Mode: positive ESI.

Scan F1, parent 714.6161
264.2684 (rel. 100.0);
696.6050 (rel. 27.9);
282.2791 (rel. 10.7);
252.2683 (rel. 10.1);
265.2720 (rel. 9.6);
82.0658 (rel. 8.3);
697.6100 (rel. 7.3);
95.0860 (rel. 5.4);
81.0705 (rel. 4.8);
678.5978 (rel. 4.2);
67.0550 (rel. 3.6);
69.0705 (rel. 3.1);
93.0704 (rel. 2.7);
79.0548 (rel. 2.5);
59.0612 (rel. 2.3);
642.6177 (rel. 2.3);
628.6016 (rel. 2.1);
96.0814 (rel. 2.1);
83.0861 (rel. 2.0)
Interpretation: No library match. No confident formula. Small ions: 95.0860 C7H11+, 82.0658 C5H8N+. Observed at 10.8 min.

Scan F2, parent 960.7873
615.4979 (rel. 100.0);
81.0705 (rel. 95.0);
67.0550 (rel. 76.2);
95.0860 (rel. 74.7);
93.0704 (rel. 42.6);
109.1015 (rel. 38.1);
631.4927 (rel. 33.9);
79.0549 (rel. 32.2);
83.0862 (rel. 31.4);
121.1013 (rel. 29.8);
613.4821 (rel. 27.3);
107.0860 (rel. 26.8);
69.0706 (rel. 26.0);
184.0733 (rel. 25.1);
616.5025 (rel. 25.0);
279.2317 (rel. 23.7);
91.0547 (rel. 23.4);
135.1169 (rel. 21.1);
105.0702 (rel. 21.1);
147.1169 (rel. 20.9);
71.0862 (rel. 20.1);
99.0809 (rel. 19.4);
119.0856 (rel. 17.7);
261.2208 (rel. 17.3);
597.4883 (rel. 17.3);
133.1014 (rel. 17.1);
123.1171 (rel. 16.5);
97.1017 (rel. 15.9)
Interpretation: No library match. No confident formula. Small ions: 147.1169 C11H15+, 135.1169 C10H15+, 133.1014 C10H13+, 123.1171 C9H15+, 121.1013 C9H13+, 119.0856 C9H11+, 109.1015 C8H13+, 107.0860 C8H11+, 105.0702 C8H9+, 97.1017 C7H13+, 95.0860 C7H11+, 93.0704 C7H9+, 91.0547 C7H7+, 83.0862 C6H11+, 81.0705 C6H9+, 79.0549 C6H7+, 71.0862 C5H11+, 69.0706 C5H9+, 67.0550 C5H7+. Observed at 10.7 min.

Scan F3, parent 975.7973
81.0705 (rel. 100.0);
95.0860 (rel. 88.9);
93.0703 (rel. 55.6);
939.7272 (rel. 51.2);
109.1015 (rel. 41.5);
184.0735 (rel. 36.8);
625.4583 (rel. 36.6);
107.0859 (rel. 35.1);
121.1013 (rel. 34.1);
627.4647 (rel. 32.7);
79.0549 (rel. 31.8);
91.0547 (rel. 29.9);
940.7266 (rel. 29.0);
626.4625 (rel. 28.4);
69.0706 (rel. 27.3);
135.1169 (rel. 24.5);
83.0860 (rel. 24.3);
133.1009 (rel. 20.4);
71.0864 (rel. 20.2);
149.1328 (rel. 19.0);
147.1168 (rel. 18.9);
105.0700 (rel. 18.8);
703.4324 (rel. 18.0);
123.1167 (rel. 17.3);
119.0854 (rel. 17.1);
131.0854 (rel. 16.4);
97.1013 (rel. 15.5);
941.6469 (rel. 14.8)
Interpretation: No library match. No confident formula. Small ions: 149.1328 C11H17+, 147.1168 C11H15+, 135.1169 C10H15+, 133.1009 C10H13+, 131.0854 C10H11+, 123.1167 C9H15+, 121.1013 C9H13+, 119.0854 C9H11+, 109.1015 C8H13+, 107.0859 C8H11+, 105.0700 C8H9+, 97.1013 C7H13+, 95.0860 C7H11+, 93.0703 C7H9+, 91.0547 C7H7+, 83.0860 C6H11+, 81.0705 C6H9+, 79.0549 C6H7+, 71.0864 C5H11+, 69.0706 C5H9+. Observed at 10.6 min.

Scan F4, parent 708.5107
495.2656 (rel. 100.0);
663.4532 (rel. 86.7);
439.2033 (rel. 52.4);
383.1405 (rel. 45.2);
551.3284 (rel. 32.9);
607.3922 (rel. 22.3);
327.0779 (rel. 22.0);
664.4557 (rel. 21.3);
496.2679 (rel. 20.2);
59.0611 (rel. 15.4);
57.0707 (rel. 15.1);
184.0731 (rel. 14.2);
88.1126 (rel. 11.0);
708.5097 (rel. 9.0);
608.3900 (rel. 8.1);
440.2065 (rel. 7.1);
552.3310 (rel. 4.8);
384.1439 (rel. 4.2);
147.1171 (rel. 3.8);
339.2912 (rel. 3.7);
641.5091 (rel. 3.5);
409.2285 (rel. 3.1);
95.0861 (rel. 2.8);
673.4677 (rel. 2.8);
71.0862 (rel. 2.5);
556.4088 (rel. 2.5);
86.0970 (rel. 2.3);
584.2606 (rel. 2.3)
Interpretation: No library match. No confident formula. Neutral losses: C2H7N to 663.4532. Small ions: 88.1126 C5H14N+, 59.0611 C2H7N2+, 57.0707 C4H9+. Observed at 10.6 min.

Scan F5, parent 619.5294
619.5306 (rel. 100.0) = C39H71O5+ precursor;
601.5184 (rel. 81.6) = C39H69O4+ (loss of H2O);
81.0706 (rel. 76.5) = C6H9+;
95.0860 (rel. 76.3) = C7H11+;
69.0706 (rel. 54.8) = C5H9+;
67.0550 (rel. 47.3) = C5H7+;
109.1015 (rel. 38.2) = C8H13+;
83.0863 (rel. 35.1) = C6H11+;
97.1018 (rel. 27.3) = C7H13+;
337.2741 (rel. 26.8) = C21H37O3+;
339.2885 (rel. 23.8) = C21H39O3+;
93.0704 (rel. 22.4) = C7H9+;
602.5206 (rel. 21.5);
55.0550 (rel. 21.4) = C4H7+;
135.1169 (rel. 20.4) = C10H15+;
121.1015 (rel. 20.2) = C9H13+;
88.1128 (rel. 20.0);
107.0860 (rel. 19.0) = C8H11+;
57.0707 (rel. 17.6) = C4H9+;
527.4843 (rel. 16.4) = C36H63O2+ (loss of C3H8O3);
123.1170 (rel. 15.8) = C9H15+;
105.0701 (rel. 14.8) = C8H9+;
79.0548 (rel. 14.6) = C6H7+;
59.0611 (rel. 14.5);
137.1329 (rel. 14.0) = C10H17+;
263.2354 (rel. 11.8);
91.0546 (rel. 8.2) = C7H7+;
71.0863 (rel. 7.8) = C5H11+
Interpretation: Likely formula C39H70O5 ([M+H]+, ion C39H71O5+). Observed at 10.6 min.

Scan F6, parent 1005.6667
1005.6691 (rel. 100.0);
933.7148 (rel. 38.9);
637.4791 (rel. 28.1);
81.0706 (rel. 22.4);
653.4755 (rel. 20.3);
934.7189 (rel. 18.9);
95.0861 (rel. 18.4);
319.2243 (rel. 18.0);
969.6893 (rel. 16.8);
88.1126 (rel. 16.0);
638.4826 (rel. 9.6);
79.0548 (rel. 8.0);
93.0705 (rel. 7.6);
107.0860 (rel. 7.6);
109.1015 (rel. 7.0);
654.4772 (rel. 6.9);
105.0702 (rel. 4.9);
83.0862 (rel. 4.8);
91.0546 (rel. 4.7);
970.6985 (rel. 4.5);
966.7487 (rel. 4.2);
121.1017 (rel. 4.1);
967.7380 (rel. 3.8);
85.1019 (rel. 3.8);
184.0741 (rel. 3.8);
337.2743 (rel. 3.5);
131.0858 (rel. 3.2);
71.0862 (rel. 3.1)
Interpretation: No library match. No confident formula. Small ions: 131.0858 C10H11+, 121.1017 C9H13+, 109.1015 C8H13+, 107.0860 C8H11+, 105.0702 C8H9+, 95.0861 C7H11+, 93.0705 C7H9+, 91.0546 C7H7+, 88.1126 C5H14N+, 85.1019 C6H13+, 83.0862 C6H11+, 81.0706 C6H9+, 79.0548 C6H7+, 71.0862 C5H11+. Observed at 10.6 min.

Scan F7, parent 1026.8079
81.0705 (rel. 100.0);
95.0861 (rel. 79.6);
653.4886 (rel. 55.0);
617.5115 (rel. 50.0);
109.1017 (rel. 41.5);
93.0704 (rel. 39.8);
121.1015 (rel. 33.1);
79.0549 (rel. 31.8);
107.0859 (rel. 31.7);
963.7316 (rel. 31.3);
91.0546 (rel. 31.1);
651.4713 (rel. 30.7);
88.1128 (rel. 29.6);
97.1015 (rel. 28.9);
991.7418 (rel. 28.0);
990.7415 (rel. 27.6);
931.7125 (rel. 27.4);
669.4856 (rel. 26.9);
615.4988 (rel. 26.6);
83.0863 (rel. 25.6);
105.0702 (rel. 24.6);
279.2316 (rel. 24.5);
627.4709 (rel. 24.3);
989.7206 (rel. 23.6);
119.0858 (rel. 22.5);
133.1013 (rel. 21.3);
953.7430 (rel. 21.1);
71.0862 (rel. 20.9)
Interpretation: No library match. No confident formula. Small ions: 133.1013 C10H13+, 121.1015 C9H13+, 119.0858 C9H11+, 109.1017 C8H13+, 107.0859 C8H11+, 105.0702 C8H9+, 97.1015 C7H13+, 95.0861 C7H11+, 93.0704 C7H9+, 91.0546 C7H7+, 88.1128 C5H14N+, 83.0863 C6H11+, 81.0705 C6H9+, 79.0549 C6H7+, 71.0862 C5H11+. Observed at 10.7 min.

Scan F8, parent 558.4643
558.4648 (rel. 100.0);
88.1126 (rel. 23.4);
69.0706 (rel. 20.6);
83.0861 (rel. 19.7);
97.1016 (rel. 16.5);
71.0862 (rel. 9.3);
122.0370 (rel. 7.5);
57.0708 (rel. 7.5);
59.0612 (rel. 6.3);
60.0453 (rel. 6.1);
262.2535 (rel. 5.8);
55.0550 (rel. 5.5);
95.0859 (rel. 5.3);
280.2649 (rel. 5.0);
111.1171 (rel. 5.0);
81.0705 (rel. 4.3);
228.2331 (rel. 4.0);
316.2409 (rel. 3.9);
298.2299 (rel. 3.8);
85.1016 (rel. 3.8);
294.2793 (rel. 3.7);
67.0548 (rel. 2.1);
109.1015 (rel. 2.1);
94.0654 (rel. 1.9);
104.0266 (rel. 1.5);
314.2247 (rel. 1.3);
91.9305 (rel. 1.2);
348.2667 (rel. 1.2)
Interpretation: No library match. Candidate ion formulas, none certain: C32H65NO4P+ 0.21. Small ions: 111.1171 C8H15+, 109.1015 C8H13+, 97.1016 C7H13+, 95.0859 C7H11+, 94.0654 C6H8N+, 88.1126 C5H14N+, 85.1016 C6H13+, 83.0861 C6H11+, 81.0705 C6H9+, 71.0862 C5H11+, 69.0706 C5H9+, 67.0548 C5H7+, 60.0453 C2H6NO+, 59.0612 C2H7N2+, 57.0708 C4H9+, 55.0550 C4H7+. Observed at 10.7 min.

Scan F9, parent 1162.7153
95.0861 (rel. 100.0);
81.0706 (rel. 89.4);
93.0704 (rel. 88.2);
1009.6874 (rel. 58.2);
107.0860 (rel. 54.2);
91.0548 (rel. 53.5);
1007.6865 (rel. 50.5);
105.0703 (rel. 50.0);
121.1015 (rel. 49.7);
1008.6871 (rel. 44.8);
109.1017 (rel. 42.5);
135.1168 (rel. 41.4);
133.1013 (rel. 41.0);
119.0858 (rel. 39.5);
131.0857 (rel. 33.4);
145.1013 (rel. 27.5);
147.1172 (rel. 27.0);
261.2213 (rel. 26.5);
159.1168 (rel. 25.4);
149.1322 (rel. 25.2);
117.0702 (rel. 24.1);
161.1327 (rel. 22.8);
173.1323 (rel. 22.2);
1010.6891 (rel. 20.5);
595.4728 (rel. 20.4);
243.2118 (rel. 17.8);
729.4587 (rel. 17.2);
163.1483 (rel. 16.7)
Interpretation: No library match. No confident formula. Small ions: 163.1483 C12H19+, 161.1327 C12H17+, 159.1168 C12H15+, 149.1322 C11H17+, 147.1172 C11H15+, 145.1013 C11H13+, 135.1168 C10H15+, 133.1013 C10H13+, 131.0857 C10H11+, 121.1015 C9H13+, 119.0858 C9H11+, 117.0702 C9H9+, 109.1017 C8H13+, 107.0860 C8H11+, 105.0703 C8H9+, 95.0861 C7H11+, 93.0704 C7H9+, 91.0548 C7H7+, 81.0706 C6H9+. Observed at 10.7 min.

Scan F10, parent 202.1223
202.1226 (rel. 100.0) = C13H16NO+ precursor;
174.0913 (rel. 42.7) = C11H12NO+ (loss of C2H4);
175.0948 (rel. 3.1);
173.0835 (rel. 1.5);
102.0918 (rel. 1.4);
145.0883 (rel. 1.2)
Interpretation: [M+H]+ of C13H15NO; best candidate, uncertain: 6-ethoxy-2,4-dimethylquinoline, CCOc1ccc2nc(C)cc(C)c2c1. Observed at 10.5 min.
Chance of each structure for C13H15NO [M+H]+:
- 6-ethoxy-2,4-dimethylquinoline, CCOc1ccc2nc(C)cc(C)c2c1, p=0.66
- not listed, p=0.34

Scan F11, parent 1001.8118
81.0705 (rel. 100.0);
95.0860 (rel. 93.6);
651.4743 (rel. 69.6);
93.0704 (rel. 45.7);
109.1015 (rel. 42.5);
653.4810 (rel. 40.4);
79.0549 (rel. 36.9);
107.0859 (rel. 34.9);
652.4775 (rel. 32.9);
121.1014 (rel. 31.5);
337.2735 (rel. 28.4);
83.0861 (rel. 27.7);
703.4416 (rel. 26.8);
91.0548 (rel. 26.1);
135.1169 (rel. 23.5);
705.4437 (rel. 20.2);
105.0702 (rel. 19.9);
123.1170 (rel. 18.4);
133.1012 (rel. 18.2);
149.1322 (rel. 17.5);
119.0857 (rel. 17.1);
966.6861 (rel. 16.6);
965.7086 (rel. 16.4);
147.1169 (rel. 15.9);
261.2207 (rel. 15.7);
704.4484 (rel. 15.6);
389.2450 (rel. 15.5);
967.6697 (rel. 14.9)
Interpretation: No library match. No confident formula. Small ions: 149.1322 C11H17+, 147.1169 C11H15+, 135.1169 C10H15+, 133.1012 C10H13+, 123.1170 C9H15+, 121.1014 C9H13+, 119.0857 C9H11+, 109.1015 C8H13+, 107.0859 C8H11+, 105.0702 C8H9+, 95.0860 C7H11+, 93.0704 C7H9+, 91.0548 C7H7+, 83.0861 C6H11+, 81.0705 C6H9+, 79.0549 C6H7+. Observed at 10.7 min.

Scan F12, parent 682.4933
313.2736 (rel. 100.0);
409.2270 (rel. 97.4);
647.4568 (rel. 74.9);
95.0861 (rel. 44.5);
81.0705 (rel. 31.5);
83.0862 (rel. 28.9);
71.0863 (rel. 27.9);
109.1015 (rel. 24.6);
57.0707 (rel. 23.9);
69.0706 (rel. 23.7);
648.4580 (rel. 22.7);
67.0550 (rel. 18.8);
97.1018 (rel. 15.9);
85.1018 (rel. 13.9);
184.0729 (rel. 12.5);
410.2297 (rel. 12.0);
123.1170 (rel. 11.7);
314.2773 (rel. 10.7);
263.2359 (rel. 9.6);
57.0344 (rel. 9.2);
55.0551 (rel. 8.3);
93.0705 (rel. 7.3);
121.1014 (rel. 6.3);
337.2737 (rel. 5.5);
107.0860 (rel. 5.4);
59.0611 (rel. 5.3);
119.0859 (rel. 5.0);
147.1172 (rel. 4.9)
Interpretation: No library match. No confident formula. Neutral losses: H2O + NH3 to 647.4568. Small ions: 123.1170 C9H15+, 121.1014 C9H13+, 119.0859 C9H11+, 109.1015 C8H13+, 107.0860 C8H11+, 97.1018 C7H13+, 95.0861 C7H11+, 93.0705 C7H9+, 85.1018 C6H13+, 83.0862 C6H11+, 81.0705 C6H9+, 71.0863 C5H11+, 69.0706 C5H9+, 67.0550 C5H7+, 59.0611 C2H7N2+, 57.0707 C4H9+, 57.0344 C3H5O+, 55.0551 C4H7+. Observed at 10.6 min.

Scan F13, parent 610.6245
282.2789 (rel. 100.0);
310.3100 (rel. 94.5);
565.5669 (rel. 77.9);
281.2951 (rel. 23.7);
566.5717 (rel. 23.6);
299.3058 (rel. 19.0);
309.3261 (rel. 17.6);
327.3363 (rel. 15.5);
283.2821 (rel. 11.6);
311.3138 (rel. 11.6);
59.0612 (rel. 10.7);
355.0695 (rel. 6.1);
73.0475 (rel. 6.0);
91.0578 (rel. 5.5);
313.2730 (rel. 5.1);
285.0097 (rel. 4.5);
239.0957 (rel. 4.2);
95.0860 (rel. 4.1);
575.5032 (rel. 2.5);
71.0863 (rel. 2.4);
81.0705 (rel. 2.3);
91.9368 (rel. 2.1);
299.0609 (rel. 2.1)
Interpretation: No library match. Candidate ion formulas, none certain: C38H80N3O2+ 0.25. Neutral losses: C2H7N to 565.5669. Small ions: 59.0612 C2H7N2+. Observed at 10.7 min.

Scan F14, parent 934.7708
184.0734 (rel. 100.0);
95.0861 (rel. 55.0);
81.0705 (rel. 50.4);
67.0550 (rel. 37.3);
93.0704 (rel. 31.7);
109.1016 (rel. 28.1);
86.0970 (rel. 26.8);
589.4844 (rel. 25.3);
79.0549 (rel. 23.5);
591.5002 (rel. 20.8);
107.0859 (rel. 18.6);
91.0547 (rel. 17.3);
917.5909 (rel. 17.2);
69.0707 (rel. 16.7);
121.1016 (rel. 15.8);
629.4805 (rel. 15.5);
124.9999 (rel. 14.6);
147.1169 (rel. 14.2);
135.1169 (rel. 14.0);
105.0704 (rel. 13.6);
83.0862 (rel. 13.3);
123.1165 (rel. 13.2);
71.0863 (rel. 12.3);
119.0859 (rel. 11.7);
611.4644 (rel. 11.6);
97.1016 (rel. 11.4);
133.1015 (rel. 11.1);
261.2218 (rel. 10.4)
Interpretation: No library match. No confident formula. Small ions: 147.1169 C11H15+, 135.1169 C10H15+, 133.1015 C10H13+, 123.1165 C9H15+, 121.1016 C9H13+, 119.0859 C9H11+, 109.1016 C8H13+, 107.0859 C8H11+, 105.0704 C8H9+, 97.1016 C7H13+, 95.0861 C7H11+, 93.0704 C7H9+, 91.0547 C7H7+, 86.0970 C5H12N+, 83.0862 C6H11+, 81.0705 C6H9+, 79.0549 C6H7+, 71.0863 C5H11+, 69.0707 C5H9+, 67.0550 C5H7+. Observed at 10.8 min.

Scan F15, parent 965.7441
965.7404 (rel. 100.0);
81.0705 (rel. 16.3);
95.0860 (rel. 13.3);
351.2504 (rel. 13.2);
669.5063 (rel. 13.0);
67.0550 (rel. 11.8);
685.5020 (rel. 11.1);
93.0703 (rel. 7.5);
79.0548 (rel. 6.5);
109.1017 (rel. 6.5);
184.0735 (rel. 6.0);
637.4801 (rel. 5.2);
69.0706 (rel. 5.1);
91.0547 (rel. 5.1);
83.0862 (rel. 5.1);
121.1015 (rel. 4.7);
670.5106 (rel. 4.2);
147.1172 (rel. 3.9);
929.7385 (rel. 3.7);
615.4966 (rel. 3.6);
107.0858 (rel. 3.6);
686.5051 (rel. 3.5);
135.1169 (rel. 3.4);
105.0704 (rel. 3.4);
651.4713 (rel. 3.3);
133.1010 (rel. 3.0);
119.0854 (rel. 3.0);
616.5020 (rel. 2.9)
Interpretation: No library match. No confident formula. Small ions: 147.1172 C11H15+, 135.1169 C10H15+, 133.1010 C10H13+, 121.1015 C9H13+, 119.0854 C9H11+, 109.1017 C8H13+, 107.0858 C8H11+, 105.0704 C8H9+, 95.0860 C7H11+, 93.0703 C7H9+, 91.0547 C7H7+, 83.0862 C6H11+, 81.0705 C6H9+, 79.0548 C6H7+, 69.0706 C5H9+, 67.0550 C5H7+. Observed at 10.7 min.

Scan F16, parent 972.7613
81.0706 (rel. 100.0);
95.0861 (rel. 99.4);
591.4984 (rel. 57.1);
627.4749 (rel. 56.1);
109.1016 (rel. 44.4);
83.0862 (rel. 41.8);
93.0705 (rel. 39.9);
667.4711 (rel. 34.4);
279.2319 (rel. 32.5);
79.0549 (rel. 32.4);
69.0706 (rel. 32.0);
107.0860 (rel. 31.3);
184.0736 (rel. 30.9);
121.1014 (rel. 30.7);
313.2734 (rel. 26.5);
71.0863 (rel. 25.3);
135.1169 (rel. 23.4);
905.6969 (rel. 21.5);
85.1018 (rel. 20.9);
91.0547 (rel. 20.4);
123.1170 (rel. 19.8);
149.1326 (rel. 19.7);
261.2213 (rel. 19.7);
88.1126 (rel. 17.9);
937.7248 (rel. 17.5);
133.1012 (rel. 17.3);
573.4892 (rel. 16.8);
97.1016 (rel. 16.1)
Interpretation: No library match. No confident formula. Neutral losses: H2O + NH3 to 937.7248. Small ions: 149.1326 C11H17+, 135.1169 C10H15+, 133.1012 C10H13+, 123.1170 C9H15+, 121.1014 C9H13+, 109.1016 C8H13+, 107.0860 C8H11+, 97.1016 C7H13+, 95.0861 C7H11+, 93.0705 C7H9+, 91.0547 C7H7+, 88.1126 C5H14N+, 85.1018 C6H13+, 83.0862 C6H11+, 81.0706 C6H9+, 79.0549 C6H7+, 71.0863 C5H11+, 69.0706 C5H9+. Observed at 10.7 min.

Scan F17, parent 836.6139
146.9818 (rel. 100.0) = C2H5NaO4P+;
184.0734 (rel. 99.8);
836.6134 (rel. 78.0) = C46H88NNaO8P+ precursor;
86.0971 (rel. 69.2) = C5H12N+;
777.5408 (rel. 15.9) = C43H79NaO8P+ (loss of C3H9N);
81.0705 (rel. 13.8) = C6H9+;
95.0862 (rel. 13.7) = C7H11+;
125.0001 (rel. 12.5);
59.0613 (rel. 11.3);
653.5436 (rel. 10.5);
67.0550 (rel. 9.6) = C5H7+;
631.5657 (rel. 9.5);
59.0499 (rel. 9.3) = C3H7O+;
109.1017 (rel. 9.0) = C8H13+;
71.0863 (rel. 7.8) = C5H11+;
71.0737 (rel. 6.8);
69.0707 (rel. 6.4) = C5H9+;
819.6134 (rel. 5.5);
93.0703 (rel. 4.5) = C7H9+;
83.0862 (rel. 3.0);
654.5546 (rel. 2.5);
123.1169 (rel. 2.3);
97.1019 (rel. 2.3);
60.0815 (rel. 2.1);
778.5352 (rel. 2.0)
Interpretation: Ion formula probably C46H88NNaO8P+. Likely class: Glycerophospholipids. A better scan would help confirm this. Observed at 10.5 min.

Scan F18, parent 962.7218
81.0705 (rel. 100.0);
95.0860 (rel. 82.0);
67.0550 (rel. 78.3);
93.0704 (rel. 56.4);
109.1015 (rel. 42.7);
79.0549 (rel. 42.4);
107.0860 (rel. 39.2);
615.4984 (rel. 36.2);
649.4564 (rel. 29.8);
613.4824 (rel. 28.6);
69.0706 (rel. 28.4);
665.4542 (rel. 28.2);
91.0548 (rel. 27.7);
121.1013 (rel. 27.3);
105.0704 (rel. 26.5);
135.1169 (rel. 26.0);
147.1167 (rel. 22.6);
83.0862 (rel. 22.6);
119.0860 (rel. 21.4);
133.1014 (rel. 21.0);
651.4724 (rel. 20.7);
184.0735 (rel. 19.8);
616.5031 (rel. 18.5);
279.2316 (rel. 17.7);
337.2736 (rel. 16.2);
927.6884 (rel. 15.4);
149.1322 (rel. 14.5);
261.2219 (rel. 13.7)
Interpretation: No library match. No confident formula. Neutral losses: H2O + NH3 to 927.6884. Small ions: 149.1322 C11H17+, 147.1167 C11H15+, 135.1169 C10H15+, 133.1014 C10H13+, 121.1013 C9H13+, 119.0860 C9H11+, 109.1015 C8H13+, 107.0860 C8H11+, 105.0704 C8H9+, 95.0860 C7H11+, 93.0704 C7H9+, 91.0548 C7H7+, 83.0862 C6H11+, 81.0705 C6H9+, 79.0549 C6H7+, 69.0706 C5H9+, 67.0550 C5H7+. Observed at 10.6 min.

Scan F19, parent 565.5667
310.3100 (rel. 100.0) = C20H40NO+;
282.2789 (rel. 95.7) = C18H36NO+;
565.5666 (rel. 47.9) = C36H73N2O2+ precursor;
281.2950 (rel. 23.1) = C18H37N2+;
309.3263 (rel. 22.0) = C20H41N2+;
327.3371 (rel. 14.4) = C20H43N2O+;
299.3061 (rel. 14.0) = C18H39N2O+;
311.3136 (rel. 11.8);
283.2821 (rel. 10.6);
59.0612 (rel. 2.5)
Interpretation: Likely N-[2-(hexadecanoylamino)ethyl]octadecanamide, CCCCCCCCCCCCCCCCCC(=O)NCCNC(=O)CCCCCCCCCCCCCCC or a close isomer (C36H72N2O2, [M+H]+). Likely class: Fatty Acyls. Observed at 10.7 min.
Chance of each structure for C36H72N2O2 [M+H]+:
- N-[2-(hexadecanoylamino)ethyl]octadecanamide, CCCCCCCCCCCCCCCCCC(=O)NCCNC(=O)CCCCCCCCCCCCCCC, p=0.73
- not listed, p=0.27

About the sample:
Organism: Homo sapiens
Extract: chloroform/methanol (2:1)
Material: plasma
Data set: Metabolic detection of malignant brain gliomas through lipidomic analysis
